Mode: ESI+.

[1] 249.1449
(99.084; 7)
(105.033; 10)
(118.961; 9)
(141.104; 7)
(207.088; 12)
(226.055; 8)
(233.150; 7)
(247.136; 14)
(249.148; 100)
Tentative composition C15H21O3+. A better scan would help confirm this. Eluted at 3.4 min.

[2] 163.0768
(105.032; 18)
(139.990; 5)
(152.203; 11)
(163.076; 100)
Ion formula C10H11O2+; adduct and structure open. A better scan would help confirm this. Eluted at 3.5 min.

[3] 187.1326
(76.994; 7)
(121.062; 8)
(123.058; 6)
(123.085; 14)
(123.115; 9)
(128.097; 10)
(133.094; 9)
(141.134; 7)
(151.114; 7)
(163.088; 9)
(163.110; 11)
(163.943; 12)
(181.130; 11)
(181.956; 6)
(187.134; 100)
Tentative composition C10H19O3+. A better scan would help confirm this. Eluted at 3.5 min.

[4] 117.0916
(82.008; 4)
(83.053; 6)
(88.050; 5)
(89.060; 18) [C4H9O2+ (C2H4 lost)]
(90.057; 4)
(101.056; 4)
(117.092; 100) [C6H13O2+ (precursor)]
Tentative composition C6H13O2+. Eluted at 3.4 min.
Candidates for C6H12O2 [M+H]+, with the chance of each: Butyl acetate, CCCCOC(C)=O: 0.41 | ethyl butanoate, CCCC(=O)OCC: 0.04 | Ethyl isobutyrate, CCOC(=O)C(C)C: 0.04 | not listed: 0.51

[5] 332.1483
(99.039; 11)
(105.027; 15)
(113.091; 13)
(117.057; 13)
(144.110; 10)
(149.044; 100) [C5H9O5+]
(149.061; 96) [C9H9O2+]
(150.065; 21)
(161.073; 8)
(165.053; 14) [C9H9O3+]
(166.069; 15)
(167.215; 8)
(179.025; 11)
(181.053; 12)
(186.038; 20) [C7H8NO5+]
(201.017; 10)
(211.108; 8)
(213.049; 10)
(213.070; 11) [C17H9+]
(225.169; 10)
(233.074; 11)
(237.054; 9) [C15H9O3+ (C3H13NO2 lost)]
(240.234; 12)
(245.096; 15)
(251.196; 8)
(261.125; 14)
(267.098; 10)
(292.161; 10)
(295.143; 12)
(295.203; 12)
(313.067; 8)
(313.256; 11)
(315.102; 10)
(315.120; 10) [C18H19O5+ (NH3 lost)]
(317.111; 10)
(326.941; 12)
Tentative composition C18H22NO5+. Eluted at 3.5 min.

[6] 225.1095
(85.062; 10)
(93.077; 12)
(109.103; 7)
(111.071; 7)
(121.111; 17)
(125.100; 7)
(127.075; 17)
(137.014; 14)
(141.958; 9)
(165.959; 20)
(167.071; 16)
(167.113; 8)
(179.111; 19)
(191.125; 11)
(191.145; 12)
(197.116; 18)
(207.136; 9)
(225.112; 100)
Ion formula C12H17O4+; adduct and structure open. A better scan would help confirm this. Eluted at 3.5 min.

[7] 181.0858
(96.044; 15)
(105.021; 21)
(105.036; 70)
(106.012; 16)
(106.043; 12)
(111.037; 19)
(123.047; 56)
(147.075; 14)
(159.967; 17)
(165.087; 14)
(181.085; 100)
Ion formula C10H13O3+; adduct and structure open. A better scan would help confirm this. Much of the strong signal is not assigned to this ion. Eluted at 3.4 min.

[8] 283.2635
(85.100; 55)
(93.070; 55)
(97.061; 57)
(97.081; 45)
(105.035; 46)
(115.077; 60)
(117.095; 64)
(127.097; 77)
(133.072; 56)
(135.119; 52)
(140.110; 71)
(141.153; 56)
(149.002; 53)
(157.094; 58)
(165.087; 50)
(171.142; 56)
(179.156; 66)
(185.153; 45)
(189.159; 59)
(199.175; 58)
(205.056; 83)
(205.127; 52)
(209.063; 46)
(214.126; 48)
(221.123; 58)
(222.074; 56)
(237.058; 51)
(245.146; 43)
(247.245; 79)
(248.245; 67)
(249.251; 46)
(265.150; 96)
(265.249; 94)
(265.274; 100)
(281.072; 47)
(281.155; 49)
Tentative composition C18H35O2+. A better scan would help confirm this. Much of the strong signal is not assigned to this ion. Eluted at 3.5 min.

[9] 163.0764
(105.035; 32) [C7H5O+ (C3H6O lost)]
(106.027; 20)
(163.075; 100) [C10H11O2+ (precursor)]
Ion C10H11O2+, likely [M+H]+ of C10H10O2; structure open. A better scan would help confirm this. Eluted at 3.5 min.
Candidates for C10H10O2 [M+H]+, with the chance of each: Allyl benzoate, C=CCOC(=O)c1ccccc1: 0.28 | Benzoylacetone, CC(=O)CC(=O)c1ccccc1: 0.08 | 1-(7-methoxycyclohepta-1,3,4,6-tetraen-1-yl)ethanone, COC1=CC=C=CC=C1C(C)=O: 0.05 | not listed: 0.59

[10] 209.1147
(93.070; 4) [C7H9+]
(95.047; 2)
(95.089; 3)
(99.044; 2)
(99.081; 4) [C6H11O+]
(105.034; 8) [C7H5O+]
(111.074; 3)
(119.077; 3)
(127.082; 3)
(133.109; 3)
(134.108; 2)
(148.879; 3)
(149.061; 81) [C9H9O2+ (C3H8O lost)]
(149.099; 4)
(153.095; 5)
(162.009; 3)
(164.087; 3)
(165.126; 3)
(167.000; 3)
(191.113; 3)
(192.035; 4)
(194.116; 2)
(209.115; 100) [C12H17O3+ (precursor)]
Ion C12H17O3+, likely [M+H]+ of C12H16O3; structure open. A better scan would help confirm this. Eluted at 3.6 min.

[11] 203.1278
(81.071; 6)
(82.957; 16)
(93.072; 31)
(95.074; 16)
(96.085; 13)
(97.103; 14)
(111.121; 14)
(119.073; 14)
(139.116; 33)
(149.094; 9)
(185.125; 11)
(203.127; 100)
Ion C10H19O4+, likely [M+H]+ of C10H18O4; structure open. Eluted at 3.5 min.

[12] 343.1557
(105.021; 4)
(105.036; 12)
(112.086; 3)
(149.062; 4)
(162.988; 5)
(163.075; 100) [C10H11O2+]
(164.044; 4)
(164.079; 11)
(165.081; 6)
(180.999; 5)
(181.024; 4)
(181.052; 11)
(209.125; 6)
(236.065; 4)
(243.094; 4)
(245.177; 4)
(253.071; 3)
(261.105; 5)
(269.039; 4)
(275.053; 3)
(276.135; 4)
(277.104; 4)
(282.954; 3)
(287.134; 4)
(291.181; 3)
(297.216; 4)
(300.994; 3)
(306.191; 4)
(307.160; 4)
(309.214; 3)
(310.210; 3)
(325.088; 4)
(327.182; 4)
(341.181; 7)
(341.230; 5)
(343.159; 5)
Tentatively Di(propylene glycol) dibenzoate, CC(COCC(C)OC(=O)c1ccccc1)OC(=O)c1ccccc1 or a related isomer (C20H22O5, [M+H]+). Eluted at 3.5 min.
Candidates for C20H22O5 [M+H]+, with the chance of each: Di(propylene glycol) dibenzoate, CC(COCC(C)OC(=O)c1ccccc1)OC(=O)c1ccccc1: 0.43 | not listed: 0.57

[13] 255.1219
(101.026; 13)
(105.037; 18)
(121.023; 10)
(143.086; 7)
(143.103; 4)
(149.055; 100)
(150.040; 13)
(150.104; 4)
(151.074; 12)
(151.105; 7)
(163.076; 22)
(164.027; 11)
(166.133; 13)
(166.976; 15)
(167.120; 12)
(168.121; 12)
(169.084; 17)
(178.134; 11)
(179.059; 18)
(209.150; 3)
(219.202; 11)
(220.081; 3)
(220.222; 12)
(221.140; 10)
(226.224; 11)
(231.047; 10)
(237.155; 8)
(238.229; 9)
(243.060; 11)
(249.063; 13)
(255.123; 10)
Tentative composition C13H19O5+. A better scan would help confirm this. Much of the strong signal is not assigned to this ion. Eluted at 3.4 min.

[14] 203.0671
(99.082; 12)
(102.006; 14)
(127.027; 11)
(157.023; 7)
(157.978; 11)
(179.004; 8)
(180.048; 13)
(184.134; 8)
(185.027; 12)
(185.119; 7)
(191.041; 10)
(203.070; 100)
Tentative composition C10H12NaO3+. Another ion of the same compound would help confirm this. Eluted at 3.4 min.

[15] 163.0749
(105.034; 23) [C7H5O+ (C3H6O lost)]
(144.846; 5)
(163.074; 100) [C10H11O2+ (precursor)]
Ion formula C10H11O2+; adduct and structure open. A better scan would help confirm this. Eluted at 3.4 min.
Candidates for C10H10O2 [M+H]+, with the chance of each: Allyl benzoate, C=CCOC(=O)c1ccccc1: 0.26 | Benzoylacetone, CC(=O)CC(=O)c1ccccc1: 0.16 | cyclopropyl benzoate, O=C(OC1CC1)c1ccccc1: 0.05 | 2-(oxiran-2-yl)-1-phenylethanone, O=C(CC1CO1)c1ccccc1: 0.03 | not listed: 0.50

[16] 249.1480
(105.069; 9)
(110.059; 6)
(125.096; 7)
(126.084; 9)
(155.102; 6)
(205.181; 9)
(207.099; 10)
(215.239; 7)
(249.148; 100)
Tentative composition C15H21O3+. A better scan would help confirm this. Eluted at 3.5 min.

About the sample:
Source: Homo sapiens
MS platform: maXis
Extract: 80% methanol
Clinical group: deceased
Method: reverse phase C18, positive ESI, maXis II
Material: skin swab
Treatment: decomposition of donor body outdoors
Title: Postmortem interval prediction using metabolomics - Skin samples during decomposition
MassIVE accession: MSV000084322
